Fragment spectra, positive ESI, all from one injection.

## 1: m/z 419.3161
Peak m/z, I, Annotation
417.334, 65, 
400.330, 84, 
399.323, 129, 
383.338, 75, 
343.301, 84, 
209.154, 84, C13H21O2+
189.171, 50, 
166.095, 104, 
165.091, 999, C10H13O2+
149.133, 51, C11H17+
137.097, 130, 
105.069, 75, C8H9+
Identity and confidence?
Tentative composition C26H43O4+. This ion alone may not settle the call. Estimated probability 0.63. RT = 432 s

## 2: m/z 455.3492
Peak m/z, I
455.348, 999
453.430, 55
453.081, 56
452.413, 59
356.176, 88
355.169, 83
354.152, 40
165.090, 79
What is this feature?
Tentative composition C28H48NaO3+. This ion alone may not settle the call. RT = 618 s

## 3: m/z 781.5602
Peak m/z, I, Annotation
781.560, 230, C48H77O8+ precursor
763.546, 55, 
409.289, 35, 
393.272, 59, 
391.281, 35, 
390.323, 125, 
375.288, 52, C24H39O3+
374.278, 233, 
373.274, 999, C24H37O3+
358.282, 72, 
357.276, 259, 
356.266, 313, 
355.264, 761, C24H35O2+
339.261, 58, 
338.258, 178, 
337.295, 70, 
337.252, 504, C24H33O+
319.242, 66, C24H31+
285.218, 51, 
261.185, 48, C17H25O2+
241.160, 47, 
237.161, 48, 
229.157, 62, 
227.141, 63, 
223.146, 58, 
219.172, 39, 
213.165, 95, 
161.133, 37, 
What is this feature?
Tentative composition C48H77O8+. This ion alone may not settle the call. Estimated probability 0.77. RT = 366 s

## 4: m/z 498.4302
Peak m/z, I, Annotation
498.430, 999, C33H56NO2+ precursor
496.414, 59, 
452.424, 47, C32H54N+
222.149, 157, C13H20NO2+
210.149, 73, C12H20NO2+
164.145, 60, 
Which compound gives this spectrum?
Tentative composition C33H56NO2+. Estimated probability 0.54. RT = 584 s

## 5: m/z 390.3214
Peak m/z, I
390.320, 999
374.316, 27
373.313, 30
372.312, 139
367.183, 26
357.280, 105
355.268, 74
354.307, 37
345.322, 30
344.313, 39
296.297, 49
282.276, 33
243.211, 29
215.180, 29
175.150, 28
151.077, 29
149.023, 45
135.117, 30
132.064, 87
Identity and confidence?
Tentative composition C21H44NO5+. RT = 364 s

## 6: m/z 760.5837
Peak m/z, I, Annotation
760.577, 196, C42H83NO8P+ precursor
185.077, 105, 
184.073, 999, C5H15NO4P+
Best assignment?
Likely formula C42H82NO8P ([M+H]+, ion C42H83NO8P+). Class: Glycerophospholipids. This scan alone may not settle the call. Estimated probability 0.87. RT = 565 s

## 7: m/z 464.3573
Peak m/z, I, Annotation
464.356, 940, C24H50NO7+ precursor
448.350, 79, 
447.349, 124, 
446.347, 999, C24H48NO6+
436.295, 67, 
429.341, 90, 
428.335, 282, C24H46NO5+
398.329, 58, 
368.313, 74, 
334.305, 56, 
327.309, 57, 
326.305, 109, C20H40NO2+
320.295, 86, C21H38NO+
309.298, 143, 
308.294, 192, 
296.297, 51, 
285.306, 48, 
284.293, 93, 
282.276, 58, 
278.284, 107, 
268.301, 57, 
266.280, 103, 
254.283, 72, C17H36N+
240.266, 67, 
204.085, 188, C8H14NO5+
144.068, 58, 
109.101, 73, C8H13+
96.044, 78, C5H6NO+
What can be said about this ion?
Likely formula C24H49NO7 ([M+H]+, ion C24H50NO7+). Estimated probability 0.86. RT = 356 s.
Chance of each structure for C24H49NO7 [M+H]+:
- CCCCCCCCCCCCCCCC(O)C(N)C(O)C1OC(CO)C(O)C(O)C1O: 31%
- CCCCCCCCCCCCCCCC(O)C(CO)NC(C=O)C(O)C(O)C(O)CO (in silico): 3%
- something else: 66%

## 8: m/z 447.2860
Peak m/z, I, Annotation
447.282, 91, C28H40NaO3+ precursor
445.363, 46, 
445.235, 61, 
444.823, 51, 
166.094, 106, 
165.091, 999, C10H13O2+
137.094, 111, C7H14NaO+
What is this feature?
Tentative composition C28H40NaO3+. This ion alone may not settle the call. Estimated probability 0.58. RT = 561 s

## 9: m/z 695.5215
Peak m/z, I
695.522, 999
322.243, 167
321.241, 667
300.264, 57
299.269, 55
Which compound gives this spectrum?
[M+Na]+ of C42H72O6; a weak lead is CCCCCCCCC=CCCCCCCCC(=O)OC1CCC2(C)C(C1)CC(O)C1C2CC(O)C2(C)C(C(C)CCC(=O)O)CCC12 or something close to it. This ion alone may not settle the call. Estimated probability 0.54. RT = 728 s

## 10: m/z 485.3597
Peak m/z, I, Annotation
485.361, 999, C29H50NaO4+ precursor
483.402, 49, 
424.327, 73, 
423.327, 109, 
321.278, 52, C21H37O2+
218.125, 53, 
217.122, 138, C14H17O2+
165.090, 144, C10H13O2+
109.101, 44, C8H13+
What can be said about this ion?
Tentative composition C29H50NaO4+. This ion alone may not settle the call. Estimated probability 0.72. RT = 499 s

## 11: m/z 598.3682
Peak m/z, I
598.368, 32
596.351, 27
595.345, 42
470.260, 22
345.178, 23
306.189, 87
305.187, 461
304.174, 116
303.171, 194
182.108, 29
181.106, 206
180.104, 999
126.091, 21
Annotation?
Tentative composition C33H49N4O6+. The selected precursor is its M+1 isotope peak. RT = 324 s

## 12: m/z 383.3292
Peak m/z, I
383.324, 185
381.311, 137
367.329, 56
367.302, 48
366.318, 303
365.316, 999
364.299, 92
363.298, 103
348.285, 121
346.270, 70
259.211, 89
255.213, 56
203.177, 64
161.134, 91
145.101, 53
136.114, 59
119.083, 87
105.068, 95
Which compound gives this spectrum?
Tentative composition C27H43O+. This scan alone may not settle the call. RT = 314 s

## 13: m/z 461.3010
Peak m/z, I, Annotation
459.302, 759, 
458.309, 783, 
444.324, 704, 
444.272, 999, C26H38NO5+
253.195, 727, C19H25+
162.112, 631, C7H16NO3+
159.116, 719, C12H15+
131.082, 679, C5H11N2O2+
What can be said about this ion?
Tentative composition C26H41N2O5+. Estimated probability 0.72. RT = 303 s

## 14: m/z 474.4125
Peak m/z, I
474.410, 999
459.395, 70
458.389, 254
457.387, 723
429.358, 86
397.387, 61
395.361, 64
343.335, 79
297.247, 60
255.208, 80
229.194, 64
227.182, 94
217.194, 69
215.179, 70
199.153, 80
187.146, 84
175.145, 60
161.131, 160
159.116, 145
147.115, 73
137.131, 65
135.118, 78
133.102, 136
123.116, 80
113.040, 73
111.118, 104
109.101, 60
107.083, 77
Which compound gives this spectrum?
By mass alone: 159.116 C12H15+, 109.101 C8H13+. No confident formula. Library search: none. RT = 688 s

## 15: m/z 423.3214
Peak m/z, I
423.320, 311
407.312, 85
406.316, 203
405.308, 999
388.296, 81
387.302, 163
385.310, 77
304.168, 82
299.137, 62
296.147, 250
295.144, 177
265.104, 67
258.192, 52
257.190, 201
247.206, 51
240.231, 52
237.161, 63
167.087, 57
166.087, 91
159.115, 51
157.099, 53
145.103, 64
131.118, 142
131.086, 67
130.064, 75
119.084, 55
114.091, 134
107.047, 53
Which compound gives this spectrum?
By mass alone: 166.087 C9H12NO2+, 131.118 C6H15N2O+, 131.086 C10H11+, 114.091 C6H12NO+. No confident formula. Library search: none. RT = 307 s

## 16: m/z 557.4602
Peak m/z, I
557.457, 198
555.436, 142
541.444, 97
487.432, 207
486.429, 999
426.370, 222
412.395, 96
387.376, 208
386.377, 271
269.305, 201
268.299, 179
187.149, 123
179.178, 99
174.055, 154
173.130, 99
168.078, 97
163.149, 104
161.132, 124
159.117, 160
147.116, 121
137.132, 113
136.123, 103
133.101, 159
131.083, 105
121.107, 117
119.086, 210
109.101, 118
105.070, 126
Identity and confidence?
By mass alone: 161.132 C12H17+, 137.132 C10H17+, 133.101 C10H13+, 119.086 C9H11+, 109.101 C8H13+, 105.070 C8H9+. No confident formula. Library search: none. RT = 696 s

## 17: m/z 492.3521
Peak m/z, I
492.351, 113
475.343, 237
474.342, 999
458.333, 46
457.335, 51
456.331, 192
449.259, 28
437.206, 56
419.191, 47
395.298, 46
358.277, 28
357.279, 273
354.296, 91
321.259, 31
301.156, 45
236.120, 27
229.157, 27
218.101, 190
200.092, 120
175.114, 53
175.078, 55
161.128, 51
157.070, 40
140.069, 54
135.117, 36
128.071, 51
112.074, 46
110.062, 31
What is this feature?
Neutral losses: H2O to 474.342, 2 H2O to 456.331. Candidate ion formulas, none certain: C25H50NO8+, score 0.87. If right, neutral C25H49NO8, [M+H]+. Under C25H50NO8+: fragments: 474.342 C25H48NO7+, 456.331 C25H46NO6+, 357.279 C24H37O2+, 200.092 C9H14NO4+, 128.071 C6H10NO2+. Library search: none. RT = 363 s

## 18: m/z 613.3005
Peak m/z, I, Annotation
613.301, 486, C35H41N4O6+ precursor
315.161, 45, 
314.159, 225, 
313.155, 999, C18H21N2O3+
293.208, 66, C13H29N2O5+
239.119, 75, 
Which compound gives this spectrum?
[M+H]+ of C35H40N4O6; a weak lead is C=CC1=C(C)C(=Cc2[nH]c(Cc3[nH]c(C=C4NC(=O)C(C=C)=C4C)c(C)c3CCC(=O)OC)c(CCC(=O)OC)c2C)NC1=O or something close to it. Estimated probability 0.51. RT = 436 s.
Chance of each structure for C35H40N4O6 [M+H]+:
- C=CC1=C(C)C(=Cc2[nH]c(Cc3[nH]c(C=C4NC(=O)C(C)=C4C=C)c(C)c3CCC(=O)OC)c(CCC(=O)OC)c2C)NC1=O: 30%
- C=CC1=C(C)C(=O)NC1=Cc1[nH]c(Cc2[nH]c(C=C3NC(=O)C(C)=C3C=C)c(C)c2CCC(=O)OC)c(CCC(=O)OC)c1C: 17%
- C=CC1=C(C)C(=Cc2[nH]c(Cc3[nH]c(C=C4NC(=O)C(C=C)=C4C)c(C)c3C(C)CC(=O)O)c(C(C)CC(=O)O)c2C)NC1=O: 8%
- C=CC1=C(C)C(=Cc2[nH]c(Cc3[nH]c(C=C4NC(=O)C(C=C)=C4C)c(C)c3CCC(=O)OC)c(CCC(=O)OC)c2C)NC1=O: 7%
- C=CC1=C(C)C(=O)NC1=Cc1[nH]c(Cc2[nH]c(C=C3NC(=O)C(C)=C3C=C)c(C)c2CC(C)C(=O)O)c(CC(C)C(=O)O)c1C: 4%
- something else: 34%

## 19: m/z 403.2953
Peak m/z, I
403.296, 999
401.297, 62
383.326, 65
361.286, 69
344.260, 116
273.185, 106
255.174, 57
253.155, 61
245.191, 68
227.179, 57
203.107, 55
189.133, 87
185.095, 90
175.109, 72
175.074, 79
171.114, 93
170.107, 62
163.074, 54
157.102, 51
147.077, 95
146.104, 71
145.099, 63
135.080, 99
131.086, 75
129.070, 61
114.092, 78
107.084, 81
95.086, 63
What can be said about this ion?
Tentative composition C24H39N2O3+. RT = 339 s

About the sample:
Source: Homo sapiens
Instrument: maXis
Study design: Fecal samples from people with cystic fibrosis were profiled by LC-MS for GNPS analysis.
Clinical group: cystic fibrosis
Material: feces
Project: CF Fecal study
